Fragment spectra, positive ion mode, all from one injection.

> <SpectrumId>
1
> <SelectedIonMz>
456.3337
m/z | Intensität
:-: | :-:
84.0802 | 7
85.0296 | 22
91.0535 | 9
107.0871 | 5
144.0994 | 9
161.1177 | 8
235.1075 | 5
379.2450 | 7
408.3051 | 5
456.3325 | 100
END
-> Fragments with one fitting formula: 91.0535 C7H7+, 84.0802 C5H10N+. Commonly read as 91.0535 (benzyl or tropylium), 84.0802 (lysine or pipecolate immonium), though other structures fit. Observed at 3.7 min.

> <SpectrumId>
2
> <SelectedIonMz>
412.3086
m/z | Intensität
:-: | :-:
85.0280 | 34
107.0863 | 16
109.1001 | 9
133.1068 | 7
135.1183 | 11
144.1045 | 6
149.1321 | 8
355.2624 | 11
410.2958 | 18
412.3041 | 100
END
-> Fragments with one fitting formula: 149.1321 C11H17+, 109.1001 C8H13+, 85.0280 C4H5O2+. Observed at 3.7 min.

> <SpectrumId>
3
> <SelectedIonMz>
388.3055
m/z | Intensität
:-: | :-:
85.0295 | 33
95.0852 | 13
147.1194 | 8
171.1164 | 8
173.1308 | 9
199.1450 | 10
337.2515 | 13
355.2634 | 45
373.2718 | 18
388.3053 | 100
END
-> Fragments with one fitting formula: 171.1164 C13H15+, 95.0852 C7H11+. Observed at 3.8 min.

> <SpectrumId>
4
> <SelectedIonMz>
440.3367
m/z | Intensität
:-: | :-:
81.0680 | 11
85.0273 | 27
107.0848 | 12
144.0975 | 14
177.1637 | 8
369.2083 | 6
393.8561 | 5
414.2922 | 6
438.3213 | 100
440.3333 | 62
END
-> Best ion formula, uncertain: C25H46NO5+. Observed at 4.0 min.

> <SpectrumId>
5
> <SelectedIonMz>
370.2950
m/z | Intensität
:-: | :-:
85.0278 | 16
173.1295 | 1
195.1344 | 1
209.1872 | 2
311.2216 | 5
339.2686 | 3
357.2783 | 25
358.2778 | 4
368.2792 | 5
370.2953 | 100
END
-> Best ion formula, uncertain: C21H40NO4+. Observed at 4.2 min.

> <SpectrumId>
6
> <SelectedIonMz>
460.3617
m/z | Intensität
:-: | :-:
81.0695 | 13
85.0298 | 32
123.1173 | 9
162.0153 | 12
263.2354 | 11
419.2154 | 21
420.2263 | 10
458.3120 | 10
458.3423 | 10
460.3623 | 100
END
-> Fragments with one fitting formula: 123.1173 C9H15+, 81.0695 C6H9+. Observed at 4.4 min.

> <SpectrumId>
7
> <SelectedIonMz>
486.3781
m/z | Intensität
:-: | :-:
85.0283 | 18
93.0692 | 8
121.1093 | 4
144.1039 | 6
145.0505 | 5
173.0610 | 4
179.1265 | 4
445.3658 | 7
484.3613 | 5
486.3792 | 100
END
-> Best ion formula, uncertain: C27H52NO6+. Observed at 4.6 min.

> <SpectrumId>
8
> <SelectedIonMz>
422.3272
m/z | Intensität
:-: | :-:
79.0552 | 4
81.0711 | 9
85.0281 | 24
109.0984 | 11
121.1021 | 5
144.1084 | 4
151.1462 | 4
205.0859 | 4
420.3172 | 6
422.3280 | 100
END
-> Fragments with one fitting formula: 85.0281 C4H5O2+. Observed at 4.6 min.

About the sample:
Organism: Homo sapiens
MS platform: maXis
Study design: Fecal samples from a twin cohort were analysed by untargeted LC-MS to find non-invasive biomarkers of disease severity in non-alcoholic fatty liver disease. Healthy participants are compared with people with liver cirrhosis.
Clinical group: liver cirrhosis
Extract: methanol-water (1:1)
Method: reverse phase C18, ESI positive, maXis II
Material: feces
Project: twin study
Repository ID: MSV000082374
